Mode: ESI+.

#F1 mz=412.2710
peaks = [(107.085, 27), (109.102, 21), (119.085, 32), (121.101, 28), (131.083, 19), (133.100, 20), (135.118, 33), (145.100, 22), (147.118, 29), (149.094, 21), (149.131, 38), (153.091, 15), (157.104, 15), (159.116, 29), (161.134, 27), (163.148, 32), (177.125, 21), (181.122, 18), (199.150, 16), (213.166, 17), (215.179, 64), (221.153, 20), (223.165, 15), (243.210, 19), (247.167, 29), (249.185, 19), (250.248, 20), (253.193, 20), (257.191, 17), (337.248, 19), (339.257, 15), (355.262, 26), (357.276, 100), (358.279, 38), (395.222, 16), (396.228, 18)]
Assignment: Low-mass fragments fit 163.148 C12H19+, 145.100 C11H13+, 133.100 C10H13+, 121.101 C9H13+, 119.085 C9H11+, 109.102 C8H13+, 107.085 C8H11+. RT 477 s.

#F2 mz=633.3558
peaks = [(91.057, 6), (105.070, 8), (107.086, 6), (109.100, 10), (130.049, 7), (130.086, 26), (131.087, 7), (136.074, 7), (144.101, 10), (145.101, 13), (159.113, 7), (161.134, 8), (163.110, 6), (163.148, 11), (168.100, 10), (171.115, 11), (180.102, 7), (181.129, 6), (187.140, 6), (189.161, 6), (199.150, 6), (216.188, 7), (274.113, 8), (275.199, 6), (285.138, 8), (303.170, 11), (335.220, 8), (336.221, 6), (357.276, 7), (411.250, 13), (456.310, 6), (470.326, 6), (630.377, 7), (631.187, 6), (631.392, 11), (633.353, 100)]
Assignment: Low-mass fragments fit 163.148 C12H19+, 145.101 C11H13+, 130.086 C6H12NO2+, 130.049 C5H8NO3+, 105.070 C8H9+. RT 480 s.

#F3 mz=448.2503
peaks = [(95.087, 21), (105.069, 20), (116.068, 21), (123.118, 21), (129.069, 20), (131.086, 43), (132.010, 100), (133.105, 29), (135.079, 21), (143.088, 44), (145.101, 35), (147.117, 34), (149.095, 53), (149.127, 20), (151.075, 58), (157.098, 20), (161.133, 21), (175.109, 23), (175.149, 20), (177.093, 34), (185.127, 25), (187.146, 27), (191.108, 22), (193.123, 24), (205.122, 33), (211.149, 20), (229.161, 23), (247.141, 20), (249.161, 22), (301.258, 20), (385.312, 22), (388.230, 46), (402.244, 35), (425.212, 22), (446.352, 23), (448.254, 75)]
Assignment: Best ion formula, uncertain: C25H38NO4S+. RT 483 s.
Fragment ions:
- 448.254 C25H38NO4S+ (precursor)
- 402.244 C24H36NO2S+ loss of CH2O2
- 388.230 C23H34NO2S+ loss of C2H4O2
- 229.161 C13H25OS+
- 205.122 C13H17O2+
- 193.123 C12H17O2+
- 161.133 C12H17+
- 151.075 C9H11O2+
- 149.095 C10H13O+
- 147.117 C11H15+
- 145.101 C11H13+
- 135.079 C9H11O+
- 133.105 C7H17S+
- 132.010 C4H6NO2S+
- 129.069 C10H9+
- 123.118 C9H15+
- 105.069 C8H9+

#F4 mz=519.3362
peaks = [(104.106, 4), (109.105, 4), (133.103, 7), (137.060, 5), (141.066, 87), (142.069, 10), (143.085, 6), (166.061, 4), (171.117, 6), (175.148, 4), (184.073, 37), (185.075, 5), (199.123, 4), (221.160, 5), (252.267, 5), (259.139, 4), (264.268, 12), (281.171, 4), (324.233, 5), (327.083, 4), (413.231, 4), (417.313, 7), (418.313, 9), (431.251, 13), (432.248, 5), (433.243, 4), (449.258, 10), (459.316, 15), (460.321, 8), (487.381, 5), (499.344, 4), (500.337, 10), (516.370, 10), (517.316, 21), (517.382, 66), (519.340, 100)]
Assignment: Mass differences fit C2H4O2 to 459.316. Low-mass fragments fit 171.117 C13H15+, 143.085 C11H11+, 141.066 C6H9N2O2+, 137.060 C8H9O2+. RT 483 s.

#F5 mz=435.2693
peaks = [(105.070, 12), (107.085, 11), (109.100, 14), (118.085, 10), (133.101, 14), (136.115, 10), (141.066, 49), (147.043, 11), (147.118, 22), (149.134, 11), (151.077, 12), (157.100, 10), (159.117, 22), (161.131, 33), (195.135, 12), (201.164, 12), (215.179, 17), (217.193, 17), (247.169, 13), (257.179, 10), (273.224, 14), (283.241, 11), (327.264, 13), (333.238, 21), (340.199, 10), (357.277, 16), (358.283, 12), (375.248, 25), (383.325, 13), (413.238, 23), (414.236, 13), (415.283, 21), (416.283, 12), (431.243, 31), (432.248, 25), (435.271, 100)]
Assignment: Best ion formula, uncertain: C23H40NaO6+. This scan alone may not settle the call. RT 485 s.

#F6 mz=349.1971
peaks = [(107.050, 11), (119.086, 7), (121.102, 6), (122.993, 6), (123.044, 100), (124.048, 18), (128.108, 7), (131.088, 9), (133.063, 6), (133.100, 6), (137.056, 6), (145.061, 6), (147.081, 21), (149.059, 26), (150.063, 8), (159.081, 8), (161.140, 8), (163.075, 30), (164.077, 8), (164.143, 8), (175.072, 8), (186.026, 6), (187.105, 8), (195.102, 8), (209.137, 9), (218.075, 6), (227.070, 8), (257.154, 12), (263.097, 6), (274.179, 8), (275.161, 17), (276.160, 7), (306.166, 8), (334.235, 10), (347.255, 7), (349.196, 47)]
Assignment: Low-mass fragments fit 161.140 C6H17N4O+, 121.102 C9H13+, 119.086 C9H11+. RT 486 s.

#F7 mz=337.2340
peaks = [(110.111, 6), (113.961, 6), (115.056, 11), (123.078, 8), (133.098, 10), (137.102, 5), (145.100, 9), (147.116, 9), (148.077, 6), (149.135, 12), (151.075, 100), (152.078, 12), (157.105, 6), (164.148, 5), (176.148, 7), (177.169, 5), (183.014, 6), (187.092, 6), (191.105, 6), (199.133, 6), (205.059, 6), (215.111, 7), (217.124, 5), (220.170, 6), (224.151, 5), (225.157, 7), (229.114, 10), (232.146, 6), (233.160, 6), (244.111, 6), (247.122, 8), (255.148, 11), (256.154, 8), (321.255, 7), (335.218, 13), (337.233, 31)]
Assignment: Best ion formula, uncertain: C18H34NaO4+. RT 491 s.
Fragment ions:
- 337.233 C18H34NaO4+ (precursor)
- 199.133 C11H19O3+
- 191.105 C10H16NaO2+
- 151.075 C9H11O2+
- 147.116 C11H15+
- 145.100 C11H13+
- 123.078 C6H12NaO+

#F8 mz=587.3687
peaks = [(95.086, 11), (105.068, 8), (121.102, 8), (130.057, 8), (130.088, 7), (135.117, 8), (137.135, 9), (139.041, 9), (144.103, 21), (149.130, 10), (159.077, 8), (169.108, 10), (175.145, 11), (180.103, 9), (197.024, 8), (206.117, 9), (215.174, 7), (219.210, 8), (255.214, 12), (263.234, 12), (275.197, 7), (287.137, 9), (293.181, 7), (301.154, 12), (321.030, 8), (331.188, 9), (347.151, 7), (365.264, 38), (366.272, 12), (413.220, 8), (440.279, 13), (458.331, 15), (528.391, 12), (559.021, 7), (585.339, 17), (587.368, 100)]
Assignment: Low-mass fragments fit 144.103 C7H14NO2+, 135.117 C10H15+, 95.086 C7H11+. RT 499 s.

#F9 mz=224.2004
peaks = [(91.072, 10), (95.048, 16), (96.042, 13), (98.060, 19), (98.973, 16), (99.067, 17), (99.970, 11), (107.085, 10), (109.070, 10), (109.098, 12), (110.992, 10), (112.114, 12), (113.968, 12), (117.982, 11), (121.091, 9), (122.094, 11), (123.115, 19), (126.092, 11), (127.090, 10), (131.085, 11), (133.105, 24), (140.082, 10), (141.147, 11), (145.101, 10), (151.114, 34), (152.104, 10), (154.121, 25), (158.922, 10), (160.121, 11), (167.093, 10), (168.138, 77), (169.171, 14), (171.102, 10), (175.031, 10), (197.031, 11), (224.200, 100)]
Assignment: Tentatively the lipid FA 10:2 amide of isobutylamine (C14H25NO, [M+H]+). Much of the strong signal is not assigned to this ion. RT 504 s.

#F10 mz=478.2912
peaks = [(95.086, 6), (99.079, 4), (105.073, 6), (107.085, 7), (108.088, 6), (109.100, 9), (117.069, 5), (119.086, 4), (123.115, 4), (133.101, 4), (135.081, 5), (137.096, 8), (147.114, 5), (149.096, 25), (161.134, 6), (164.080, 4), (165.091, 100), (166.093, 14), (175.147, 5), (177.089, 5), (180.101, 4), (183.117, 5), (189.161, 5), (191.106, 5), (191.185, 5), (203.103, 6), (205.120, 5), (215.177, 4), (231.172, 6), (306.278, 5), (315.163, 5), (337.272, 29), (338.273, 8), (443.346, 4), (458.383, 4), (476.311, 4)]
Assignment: Best ion formula, uncertain: C23H45NO7P+. RT 504 s.
Fragment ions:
- 337.272 C21H37O3+
- 306.278 C20H36NO+
- 191.106 C12H15O2+
- 183.117 C14H15+
- 165.091 C10H13O2+
- 149.096 C10H13O+
- 137.096 C9H13O+
- 135.081 C9H11O+
- 133.101 C10H13+
- 107.085 C8H11+
- 95.086 C7H11+

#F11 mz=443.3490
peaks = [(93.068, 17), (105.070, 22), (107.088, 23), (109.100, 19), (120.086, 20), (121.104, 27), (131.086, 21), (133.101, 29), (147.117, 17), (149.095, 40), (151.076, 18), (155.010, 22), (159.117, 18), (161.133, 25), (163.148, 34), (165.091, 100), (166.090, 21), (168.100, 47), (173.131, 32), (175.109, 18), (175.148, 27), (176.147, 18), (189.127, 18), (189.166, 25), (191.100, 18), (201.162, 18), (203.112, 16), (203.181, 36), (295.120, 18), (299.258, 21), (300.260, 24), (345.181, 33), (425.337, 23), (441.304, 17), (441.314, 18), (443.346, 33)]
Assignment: Best ion formula, uncertain: C29H47O3+. RT 506 s.

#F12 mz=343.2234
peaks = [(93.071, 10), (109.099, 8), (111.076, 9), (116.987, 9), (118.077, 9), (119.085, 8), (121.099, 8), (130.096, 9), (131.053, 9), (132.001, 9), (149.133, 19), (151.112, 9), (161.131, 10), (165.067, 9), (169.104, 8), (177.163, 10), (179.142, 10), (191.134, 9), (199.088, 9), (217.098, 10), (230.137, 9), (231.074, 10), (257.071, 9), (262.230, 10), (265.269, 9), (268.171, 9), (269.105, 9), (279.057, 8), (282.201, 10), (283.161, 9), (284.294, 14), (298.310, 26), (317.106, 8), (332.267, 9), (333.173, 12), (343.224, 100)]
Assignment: Best ion formula, uncertain: C20H32NaO3+. This scan alone may not settle the call. RT 517 s.

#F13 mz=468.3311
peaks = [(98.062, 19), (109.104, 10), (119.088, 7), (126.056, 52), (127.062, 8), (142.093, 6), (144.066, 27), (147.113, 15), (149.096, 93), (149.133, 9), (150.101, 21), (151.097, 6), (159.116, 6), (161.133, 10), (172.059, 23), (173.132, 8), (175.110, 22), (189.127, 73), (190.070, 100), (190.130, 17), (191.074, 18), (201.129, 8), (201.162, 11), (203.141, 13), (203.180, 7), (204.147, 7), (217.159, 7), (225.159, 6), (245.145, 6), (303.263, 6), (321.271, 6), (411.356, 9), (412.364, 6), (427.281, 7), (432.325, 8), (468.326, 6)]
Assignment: Low-mass fragments fit 173.132 C13H17+, 161.133 C12H17+, 159.116 C12H15+, 149.133 C11H17+, 149.096 C10H13O+, 126.056 C6H8NO2+. RT 517 s.

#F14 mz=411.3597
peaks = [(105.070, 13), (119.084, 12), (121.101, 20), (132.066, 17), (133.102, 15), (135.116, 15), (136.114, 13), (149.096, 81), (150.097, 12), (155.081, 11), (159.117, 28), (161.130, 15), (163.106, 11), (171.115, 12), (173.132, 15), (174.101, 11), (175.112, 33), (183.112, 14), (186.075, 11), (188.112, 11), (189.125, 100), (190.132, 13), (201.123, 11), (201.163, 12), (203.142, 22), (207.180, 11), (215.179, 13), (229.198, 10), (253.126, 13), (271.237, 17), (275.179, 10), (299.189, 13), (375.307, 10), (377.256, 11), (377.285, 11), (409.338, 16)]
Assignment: Best ion formula, uncertain: C29H47O+. This scan alone may not settle the call. Much of the strong signal is not assigned to this ion. RT 520 s.

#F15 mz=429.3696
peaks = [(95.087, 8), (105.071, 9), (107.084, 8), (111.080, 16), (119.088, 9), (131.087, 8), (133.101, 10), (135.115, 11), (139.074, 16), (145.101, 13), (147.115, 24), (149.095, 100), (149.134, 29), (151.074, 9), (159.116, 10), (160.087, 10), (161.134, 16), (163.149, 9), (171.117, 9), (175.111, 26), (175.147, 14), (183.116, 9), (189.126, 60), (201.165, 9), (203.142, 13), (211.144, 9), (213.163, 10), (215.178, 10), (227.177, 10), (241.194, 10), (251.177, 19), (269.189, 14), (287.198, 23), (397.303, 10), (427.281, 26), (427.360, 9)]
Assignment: Best ion formula, uncertain: C29H49O2+. This scan alone may not settle the call. RT 520 s.

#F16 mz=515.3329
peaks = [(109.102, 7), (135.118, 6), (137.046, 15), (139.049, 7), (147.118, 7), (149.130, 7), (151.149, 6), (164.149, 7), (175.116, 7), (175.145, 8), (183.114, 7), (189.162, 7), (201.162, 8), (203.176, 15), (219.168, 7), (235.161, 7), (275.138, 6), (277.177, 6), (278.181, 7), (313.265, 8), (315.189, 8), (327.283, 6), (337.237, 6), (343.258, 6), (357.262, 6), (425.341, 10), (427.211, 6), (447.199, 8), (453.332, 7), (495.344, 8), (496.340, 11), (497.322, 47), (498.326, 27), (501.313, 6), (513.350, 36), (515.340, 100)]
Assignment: Mass differences fit H2O to 497.322. Low-mass fragments fit 139.049 C6H7N2O2+, 109.102 C8H13+. RT 523 s.

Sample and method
Sample origin: Homo sapiens
Acquired on: maXis
Study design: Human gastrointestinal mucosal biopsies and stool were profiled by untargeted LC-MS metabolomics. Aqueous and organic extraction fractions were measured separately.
Method: aqueous extract, maXis
Material: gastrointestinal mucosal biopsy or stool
Title: Human dataset
